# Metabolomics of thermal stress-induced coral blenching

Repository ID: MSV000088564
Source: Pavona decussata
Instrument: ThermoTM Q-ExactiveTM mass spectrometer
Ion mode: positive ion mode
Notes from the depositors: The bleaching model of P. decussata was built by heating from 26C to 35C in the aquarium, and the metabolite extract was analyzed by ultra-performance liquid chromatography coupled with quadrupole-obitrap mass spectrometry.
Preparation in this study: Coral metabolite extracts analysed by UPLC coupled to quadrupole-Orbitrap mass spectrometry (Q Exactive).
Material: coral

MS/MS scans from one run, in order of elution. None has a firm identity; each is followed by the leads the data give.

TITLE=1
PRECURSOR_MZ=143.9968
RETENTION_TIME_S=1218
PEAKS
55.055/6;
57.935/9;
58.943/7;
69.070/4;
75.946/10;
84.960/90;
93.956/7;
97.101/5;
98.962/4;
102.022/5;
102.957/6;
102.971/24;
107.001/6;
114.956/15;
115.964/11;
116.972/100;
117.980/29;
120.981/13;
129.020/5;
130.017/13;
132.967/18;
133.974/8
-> Likely inorganic or metal-containing ion. (p = 0.80)

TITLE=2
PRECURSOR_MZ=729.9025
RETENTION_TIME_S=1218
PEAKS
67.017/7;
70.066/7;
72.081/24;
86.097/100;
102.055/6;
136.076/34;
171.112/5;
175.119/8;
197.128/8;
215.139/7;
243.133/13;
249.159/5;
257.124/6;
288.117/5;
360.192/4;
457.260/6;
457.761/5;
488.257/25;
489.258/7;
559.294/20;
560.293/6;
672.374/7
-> By mass alone: 102.055 C4H8NO2+, 86.097 C5H12N+, 72.081 C4H10N+, 70.066 C4H8N+. No confident formula. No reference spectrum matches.

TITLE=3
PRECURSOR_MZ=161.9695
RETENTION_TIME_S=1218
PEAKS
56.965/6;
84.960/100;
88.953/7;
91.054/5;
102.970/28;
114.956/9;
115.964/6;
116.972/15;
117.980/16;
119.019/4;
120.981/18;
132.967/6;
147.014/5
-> Likely inorganic or metal-containing ion. (p = 0.80)

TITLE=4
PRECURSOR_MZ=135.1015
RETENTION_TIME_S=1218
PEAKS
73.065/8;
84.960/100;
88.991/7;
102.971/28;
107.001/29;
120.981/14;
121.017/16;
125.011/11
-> The ion is C6H15O3+. Much of the strong signal is not assigned to this ion.

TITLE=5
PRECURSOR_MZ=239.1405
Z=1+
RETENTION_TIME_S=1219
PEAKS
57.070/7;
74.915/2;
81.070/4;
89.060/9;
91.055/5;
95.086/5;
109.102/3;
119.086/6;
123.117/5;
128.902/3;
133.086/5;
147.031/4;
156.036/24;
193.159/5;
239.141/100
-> By mass alone: 133.086 C6H13O3+, 123.117 C9H15+, 119.086 C9H11+, 95.086 C7H11+, 91.055 C7H7+, 89.060 C4H9O2+, 81.070 C6H9+, 57.070 C4H9+. No confident formula. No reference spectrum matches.

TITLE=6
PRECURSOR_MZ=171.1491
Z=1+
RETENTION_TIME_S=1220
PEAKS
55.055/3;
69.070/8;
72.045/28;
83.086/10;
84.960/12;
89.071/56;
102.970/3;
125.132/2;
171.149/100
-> [M+H]+ of C9H18N2O; best candidate, uncertain: 3-Cyclohexyl-1,1-dimethylurea, CN(C)C(=O)NC1CCCCC1. (p = 0.62).
Peak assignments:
171.149 precursor
89.071 C3H9N2O+
83.086 C6H11+
72.045 C3H6NO+
69.070 C5H9+
55.055 C4H7+
Chance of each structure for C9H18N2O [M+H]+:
3-Cyclohexyl-1,1-dimethylurea, CN(C)C(=O)NC1CCCCC1 0.62
other 0.38

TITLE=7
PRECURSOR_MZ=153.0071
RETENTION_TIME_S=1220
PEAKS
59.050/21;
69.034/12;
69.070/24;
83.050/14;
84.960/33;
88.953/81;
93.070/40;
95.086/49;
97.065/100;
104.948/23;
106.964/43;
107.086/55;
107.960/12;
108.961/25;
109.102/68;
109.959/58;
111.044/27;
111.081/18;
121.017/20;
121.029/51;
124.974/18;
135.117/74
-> No confident formula. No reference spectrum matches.

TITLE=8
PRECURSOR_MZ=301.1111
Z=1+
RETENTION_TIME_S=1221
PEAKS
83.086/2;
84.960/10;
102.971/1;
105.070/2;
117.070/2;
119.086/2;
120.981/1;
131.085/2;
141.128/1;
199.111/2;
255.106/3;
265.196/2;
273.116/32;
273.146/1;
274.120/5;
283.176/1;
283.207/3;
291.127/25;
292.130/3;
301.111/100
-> Neutral losses: CO to 273.116. By mass alone: 131.085 C10H11+, 119.086 C9H11+, 83.086 C6H11+. No confident formula. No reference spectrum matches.

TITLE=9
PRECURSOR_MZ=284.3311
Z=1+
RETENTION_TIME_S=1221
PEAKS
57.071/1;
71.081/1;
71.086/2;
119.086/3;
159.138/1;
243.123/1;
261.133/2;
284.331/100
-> Best ion formula, uncertain: C19H42N+.

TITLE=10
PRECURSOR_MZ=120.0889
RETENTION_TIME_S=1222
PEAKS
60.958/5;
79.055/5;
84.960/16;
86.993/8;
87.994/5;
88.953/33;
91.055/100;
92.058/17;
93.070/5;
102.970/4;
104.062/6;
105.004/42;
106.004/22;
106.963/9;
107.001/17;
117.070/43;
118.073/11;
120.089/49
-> No confident formula. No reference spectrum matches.

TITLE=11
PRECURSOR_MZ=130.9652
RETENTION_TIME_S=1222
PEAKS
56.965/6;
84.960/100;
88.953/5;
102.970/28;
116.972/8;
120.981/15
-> Likely inorganic or metal-containing ion. (p = 0.80)

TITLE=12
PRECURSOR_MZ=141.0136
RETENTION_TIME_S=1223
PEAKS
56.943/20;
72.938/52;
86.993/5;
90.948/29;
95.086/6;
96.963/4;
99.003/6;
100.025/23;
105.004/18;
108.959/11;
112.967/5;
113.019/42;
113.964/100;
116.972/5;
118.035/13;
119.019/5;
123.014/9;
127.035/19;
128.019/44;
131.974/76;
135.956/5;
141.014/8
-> Likely inorganic or metal-containing ion. (p = 0.80)

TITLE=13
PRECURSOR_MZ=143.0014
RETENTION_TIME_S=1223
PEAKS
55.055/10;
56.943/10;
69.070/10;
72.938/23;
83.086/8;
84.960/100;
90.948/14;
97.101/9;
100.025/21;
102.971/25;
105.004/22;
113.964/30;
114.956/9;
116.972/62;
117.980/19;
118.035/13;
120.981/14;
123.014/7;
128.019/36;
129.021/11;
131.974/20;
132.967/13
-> Likely inorganic or metal-containing ion. (p = 0.80)

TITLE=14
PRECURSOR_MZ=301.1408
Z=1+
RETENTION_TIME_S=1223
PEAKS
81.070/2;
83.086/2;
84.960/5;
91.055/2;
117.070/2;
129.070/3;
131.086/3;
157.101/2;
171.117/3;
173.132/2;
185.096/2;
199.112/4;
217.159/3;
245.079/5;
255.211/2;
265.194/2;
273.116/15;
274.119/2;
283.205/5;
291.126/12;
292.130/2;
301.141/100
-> Best ion formula, uncertain: C16H22NaO4+. A better scan would help confirm this. (p = 0.73).
Peak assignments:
301.141 precursor
245.079 C12H14NaO4+
217.159 C15H21O+
199.112 C14H15O+
185.096 C13H13O+
173.132 C13H17+
171.117 C13H15+
157.101 C12H13+
131.086 C10H11+
129.070 C10H9+
117.070 C9H9+
91.055 C7H7+
83.086 C6H11+
81.070 C6H9+

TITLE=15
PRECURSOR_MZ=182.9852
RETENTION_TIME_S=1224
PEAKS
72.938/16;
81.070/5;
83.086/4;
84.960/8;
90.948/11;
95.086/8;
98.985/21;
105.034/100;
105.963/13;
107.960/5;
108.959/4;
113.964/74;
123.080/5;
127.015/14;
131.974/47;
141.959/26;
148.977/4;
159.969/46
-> Likely inorganic or metal-containing ion. (p = 0.80)
